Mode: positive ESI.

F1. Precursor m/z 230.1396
[[57.070, 1] "C4H9+ (loss of C8H7N5)";[58.066, 3] "C3H8N+ (loss of C9H8N4)";[62.061, 1];[81.045, 1] "C4H5N2+ (loss of C8H11N3)";[82.065, 1] "C5H8N+ (loss of C7H8N4)";[83.061, 1] "C4H7N2+ (loss of C8H9N3)";[95.061, 1] "C5H7N2+ (loss of C7H9N3)";[107.060, 1] "C6H7N2+ (loss of C6H9N3)";[110.071, 2] "C5H8N3+ (loss of C7H8N2)";[122.071, 1] "C6H8N3+ (loss of C6H8N2)";[124.087, 5] "C6H10N3+ (loss of C6H6N2)";[146.071, 1] "C8H8N3+ (loss of C4H8N2)";[147.066, 2] "C7H7N4+ (loss of C5H9N)";[148.075, 1] "C7H8N4+•";[148.087, 8] "C8H10N3+ (loss of C4H6N2)";[149.082, 4] "C7H9N4+ (loss of C5H7N)";[161.082, 1] "C8H9N4+ (loss of C4H7N)";[163.097, 2] "C8H11N4+ (loss of C4H5N)";[172.087, 1] "C10H10N3+ (loss of C2H6N2)";[184.889, 1];[187.098, 2] "C10H11N4+ (loss of C2H5N)";[188.092, 4];[189.113, 5] "C10H13N4+ (loss of C2H3N)";[190.108, 2] "C9H12N5+ (loss of C3H4)";[202.108, 1];[211.126, 1];[212.237, 1];[230.140, 100] "C12H16N5+ precursor"]
Which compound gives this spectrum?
Ion formula probably C12H16N5+. (p = 0.51). Observed at 12.0 min.

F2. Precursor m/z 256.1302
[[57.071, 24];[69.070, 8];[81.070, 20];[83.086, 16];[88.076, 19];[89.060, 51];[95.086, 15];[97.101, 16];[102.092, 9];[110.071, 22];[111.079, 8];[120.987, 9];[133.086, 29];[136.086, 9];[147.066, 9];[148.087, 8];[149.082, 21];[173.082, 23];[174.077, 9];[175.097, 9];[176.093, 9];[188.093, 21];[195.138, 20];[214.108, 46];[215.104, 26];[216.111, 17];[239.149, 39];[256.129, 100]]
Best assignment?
Probably not a sample metabolite as such: magnesium adduct ion, MgC10H21N4Cl+. (p = 0.63). Observed at 12.0 min.

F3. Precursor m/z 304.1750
[[58.066, 2];[69.034, 3];[90.977, 2];[91.055, 6] "C7H7+";[113.060, 100] "C6H9O2+ (loss of C8H17NO4)";[114.063, 2];[212.237, 4]]
What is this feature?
[M+NH4]+ of C14H22O6; a weak lead is C=C(C)C(=O)OCCOCCOCCOC(=O)C(=C)C or something close to it. Likely class: Carboxylic acids and derivatives. (p = 0.52). Observed at 12.0 min.
Structure candidates for C14H22O6 [M+NH4]+, most likely first: 0.44 C=C(C)C(=O)OCCOCCOCCOC(=O)C(=C)C; 0.56 none of these

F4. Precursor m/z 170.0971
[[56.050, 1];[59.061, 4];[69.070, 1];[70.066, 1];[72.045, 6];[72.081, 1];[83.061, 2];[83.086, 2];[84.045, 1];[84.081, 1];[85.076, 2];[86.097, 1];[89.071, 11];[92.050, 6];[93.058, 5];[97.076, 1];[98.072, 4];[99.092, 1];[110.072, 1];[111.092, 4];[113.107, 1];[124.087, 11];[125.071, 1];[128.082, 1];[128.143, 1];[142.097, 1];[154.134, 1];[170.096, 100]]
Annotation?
Ion formula probably C12H12N+. Observed at 12.0 min.

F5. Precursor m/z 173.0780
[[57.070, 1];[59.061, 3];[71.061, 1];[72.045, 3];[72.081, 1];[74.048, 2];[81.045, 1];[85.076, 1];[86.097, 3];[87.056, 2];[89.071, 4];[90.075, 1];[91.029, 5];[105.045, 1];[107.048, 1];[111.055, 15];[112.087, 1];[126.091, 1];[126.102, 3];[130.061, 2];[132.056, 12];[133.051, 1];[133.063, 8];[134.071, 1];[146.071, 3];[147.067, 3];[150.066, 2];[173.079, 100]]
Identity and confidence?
By mass alone: 134.071 C7H8N3+, 112.087 C5H10N3+, 111.055 C5H7N2O+, 105.045 C6H5N2+, 57.070 C4H9+. Observed at 12.0 min.

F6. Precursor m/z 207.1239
[[58.066, 3];[59.061, 3];[73.065, 7] "C4H9O+ (loss of C6H6N4)";[83.061, 17] "C4H7N2+ (loss of C6H8N2O)";[84.045, 3];[95.061, 4];[110.071, 3];[111.092, 4];[112.087, 4];[115.964, 11];[122.071, 3];[124.087, 24] "C6H10N3+ (loss of C4H5NO)";[125.071, 4] "C6H9N2O+ (loss of C4H6N2)";[137.082, 15] "C6H9N4+ (loss of C4H6O)";[148.087, 31] "C8H10N3+ (loss of C2H5NO)";[150.102, 4];[161.082, 4] "C8H9N4+ (loss of C2H6O)";[163.097, 4];[164.118, 3];[165.077, 5] "C7H9N4O+ (loss of C3H6)";[165.113, 100] "C8H13N4+ (loss of C2H2O)";[166.097, 26] "C8H12N3O+ (loss of C2H3N)";[166.109, 4];[179.092, 8] "C8H11N4O+ (loss of C2H4)";[189.114, 3];[190.097, 6];[191.143, 4];[207.124, 45] "C10H15N4O+ precursor"]
Identity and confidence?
C10H15N4O+; most likely C10H14N4O as [M+H]+. No structure assigned. (p = 0.76). Observed at 12.0 min.

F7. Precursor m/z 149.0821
[[66.034, 2] "C4H4N+ (loss of C3H5N3)";[67.030, 37] "C3H3N2+ (loss of C4H6N2)";[68.033, 1];[68.050, 5] "C4H6N+ (loss of C3H3N3)";[80.050, 2] "C5H6N+ (loss of C2H3N3)";[81.045, 4] "C4H5N2+ (loss of C3H4N2)";[82.066, 2] "C5H8N+ (loss of C2HN3)";[83.061, 2] "C4H7N2+ (loss of C3H2N2)";[95.061, 2] "C5H7N2+ (loss of C2H2N2)";[105.045, 1];[105.070, 1];[106.040, 3] "C5H4N3+ (loss of C2H5N)";[107.061, 14] "C6H7N2+ (loss of CH2N2)";[108.056, 9] "C5H6N3+ (loss of C2H3N)";[108.068, 17] "C6H8N2+•";[109.064, 2];[109.076, 14] "C6H9N2+ (loss of CN2)";[110.084, 31];[121.029, 2];[121.076, 2];[122.071, 17] "C6H8N3+ (loss of HCN)";[122.096, 1];[123.092, 4];[126.066, 2];[132.056, 3] "C7H6N3+ (loss of NH3)";[133.076, 6];[140.082, 4];[149.082, 100] "C7H9N4+ precursor"]
Identity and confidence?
C7H9N4+; most likely C7H8N4 as [M+H]+. No structure assigned. (p = 0.77). Observed at 12.0 min.
Structure candidates for C7H8N4 [M+H]+, most likely first: 0.08 (4,6-Dimethylpyrimidin-2-yl)cyanamide, Cc1cc(C)nc(NC#N)n1; 0.08 (2,6-dimethylpyrimidin-4-yl)cyanamide, Cc1cc(NC#N)nc(C)n1; 0.06 5,7-dimethyl-[1,2,4]triazolo[1,5-a]pyrimidine, Cc1cc(C)n2ncnc2n1; 0.78 none of these

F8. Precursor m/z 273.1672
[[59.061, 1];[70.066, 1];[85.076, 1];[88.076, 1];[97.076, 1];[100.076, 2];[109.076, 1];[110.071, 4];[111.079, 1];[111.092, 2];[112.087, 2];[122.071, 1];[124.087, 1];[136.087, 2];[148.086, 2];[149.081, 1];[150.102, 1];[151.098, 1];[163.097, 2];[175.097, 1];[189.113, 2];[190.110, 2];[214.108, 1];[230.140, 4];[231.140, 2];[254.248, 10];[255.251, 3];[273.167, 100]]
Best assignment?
By mass alone: 150.102 C8H12N3+, 136.087 C7H10N3+, 124.087 C6H10N3+, 122.071 C6H8N3+, 112.087 C5H10N3+, 111.092 C6H11N2+, 110.071 C5H8N3+, 109.076 C6H9N2+, 100.076 C5H10NO+, 97.076 C5H9N2+, 88.076 C4H10NO+, 85.076 C4H9N2+, 70.066 C4H8N+, 59.061 C2H7N2+. Often a marker: 110.071 (histidine immonium); isomers are possible. Observed at 12.0 min.

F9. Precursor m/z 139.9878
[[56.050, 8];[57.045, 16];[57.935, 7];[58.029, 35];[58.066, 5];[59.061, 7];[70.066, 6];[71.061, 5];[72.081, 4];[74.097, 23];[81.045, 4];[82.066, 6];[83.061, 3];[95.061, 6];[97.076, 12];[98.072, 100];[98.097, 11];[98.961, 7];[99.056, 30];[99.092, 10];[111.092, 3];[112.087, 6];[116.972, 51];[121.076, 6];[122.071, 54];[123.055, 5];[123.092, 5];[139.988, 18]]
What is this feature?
Reads as inorganic or metal-containing ion. This scan alone may not settle the call. (p = 0.78). Observed at 12.0 min.

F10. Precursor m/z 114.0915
[[54.035, 4] "C3H4N+ (loss of C3H8O)";[55.055, 4] "C4H7+ (loss of C2H5NO)";[56.050, 8] "C3H6N+ (loss of C3H6O)";[58.066, 4] "C3H8N+ (loss of C3H4O)";[59.037, 2];[59.061, 7];[60.045, 4] "C2H6NO+ (loss of C4H6)";[68.050, 5] "C4H6N+ (loss of C2H6O)";[69.034, 2] "C4H5O+ (loss of C2H7N)";[69.045, 3];[69.070, 7] "C5H9+ (loss of CH3NO)";[70.029, 2] "C3H4NO+ (loss of C3H8)";[70.066, 11] "C4H8N+ (loss of C2H4O)";[71.061, 3];[72.045, 2] "C3H6NO+ (loss of C3H6)";[72.081, 16] "C4H10N+ (loss of C2H2O)";[73.077, 17];[74.061, 3] "C3H8NO+ (loss of C3H4)";[79.055, 8] "C6H7+ (loss of H2O + NH3)";[82.053, 2];[83.061, 33];[84.064, 5];[86.060, 3] "C4H8NO+ (loss of C2H4)";[95.061, 2];[96.081, 11] "C6H10N+ (loss of H2O)";[97.065, 2] "C6H9O+ (loss of NH3)";[97.076, 6];[114.091, 100] "C6H12NO+ precursor"]
Which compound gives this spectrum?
C6H12NO+; most likely C6H11NO as [M+H]+. No structure assigned. (p = 0.78). Observed at 12.0 min.
Structure candidates for C6H11NO [M+H]+, most likely first: 0.40 Caprolactam, OC1=NCCCCC1; 0.04 3-iminohexan-2-one, CCCC(=N)C(C)=O; 0.56 none of these

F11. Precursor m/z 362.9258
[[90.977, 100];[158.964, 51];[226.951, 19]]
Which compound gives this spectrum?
Reads as inorganic or metal-containing ion. (p = 0.80). Observed at 12.1 min.

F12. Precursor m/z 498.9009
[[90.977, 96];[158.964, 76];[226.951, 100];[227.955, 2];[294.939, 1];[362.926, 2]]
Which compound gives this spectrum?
Probably not a sample metabolite as such: salt cluster ion, C7H3O10F6Na6+. (p = 0.96). Observed at 12.1 min.

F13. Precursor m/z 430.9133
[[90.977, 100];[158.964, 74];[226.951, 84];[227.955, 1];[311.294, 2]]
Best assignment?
Probably not a sample metabolite as such: salt cluster ion, C6H6O12Na7+. (p = 0.84). Observed at 12.1 min.

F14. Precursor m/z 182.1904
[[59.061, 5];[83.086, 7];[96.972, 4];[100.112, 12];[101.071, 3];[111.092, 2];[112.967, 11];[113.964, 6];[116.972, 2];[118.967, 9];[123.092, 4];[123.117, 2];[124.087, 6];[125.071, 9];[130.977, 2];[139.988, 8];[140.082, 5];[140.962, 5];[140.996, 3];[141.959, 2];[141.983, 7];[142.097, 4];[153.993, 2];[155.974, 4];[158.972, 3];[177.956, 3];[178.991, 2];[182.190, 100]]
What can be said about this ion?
Ion formula probably C12H24N+. Observed at 12.1 min.

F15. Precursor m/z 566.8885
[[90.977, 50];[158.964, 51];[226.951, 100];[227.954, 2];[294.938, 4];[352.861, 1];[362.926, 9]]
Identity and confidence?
Reads as inorganic or metal-containing ion. (p = 0.80). Observed at 12.1 min.

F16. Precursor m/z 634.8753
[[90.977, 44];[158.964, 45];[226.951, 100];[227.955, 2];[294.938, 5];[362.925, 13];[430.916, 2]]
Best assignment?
Reads as inorganic or metal-containing ion. (p = 0.80). Observed at 12.1 min.

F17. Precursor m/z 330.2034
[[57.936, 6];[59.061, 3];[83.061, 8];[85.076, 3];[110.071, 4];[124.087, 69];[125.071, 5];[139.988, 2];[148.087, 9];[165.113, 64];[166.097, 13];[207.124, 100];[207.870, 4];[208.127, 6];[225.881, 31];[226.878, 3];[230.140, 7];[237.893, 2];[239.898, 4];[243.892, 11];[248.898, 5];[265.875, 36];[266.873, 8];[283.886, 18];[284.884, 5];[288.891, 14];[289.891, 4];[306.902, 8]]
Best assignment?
By mass alone: 166.097 C8H12N3O+, 124.087 C6H10N3+, 83.061 C4H7N2+. Observed at 12.1 min.

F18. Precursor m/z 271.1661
[[57.070, 2];[86.061, 3];[88.076, 3];[100.076, 6];[107.060, 2] "C6H7N2+ (loss of C8H12N4)";[110.071, 4] "C5H8N3+ (loss of C9H11N3)";[116.972, 1];[123.091, 2];[124.087, 24] "C6H10N3+ (loss of C8H9N3)";[139.988, 1];[148.087, 21] "C8H10N3+ (loss of C6H9N3)";[149.082, 1];[163.098, 1];[172.087, 2] "C10H10N3+ (loss of C4H9N3)";[189.113, 16] "C10H13N4+ (loss of C4H6N2)";[190.097, 1];[212.236, 2];[213.114, 5] "C12H13N4+ (loss of C2H6N2)";[219.886, 1];[229.119, 2];[230.140, 16] "C12H16N5+ (loss of C2H3N)";[231.122, 2];[240.232, 1];[247.872, 1];[248.879, 1];[254.139, 8] "C14H16N5+ (loss of NH3)";[254.247, 47];[271.166, 100] "C14H19N6+ precursor"]
Best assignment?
Ion formula C14H19N6+; adduct and structure open. This ion alone may not settle the call. (p = 0.96). Observed at 12.1 min.

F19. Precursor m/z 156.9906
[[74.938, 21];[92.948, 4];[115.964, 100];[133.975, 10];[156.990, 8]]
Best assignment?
Reads as inorganic or metal-containing ion. (p = 0.80). Observed at 12.1 min.

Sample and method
Instrument: Q Exactive
Sample: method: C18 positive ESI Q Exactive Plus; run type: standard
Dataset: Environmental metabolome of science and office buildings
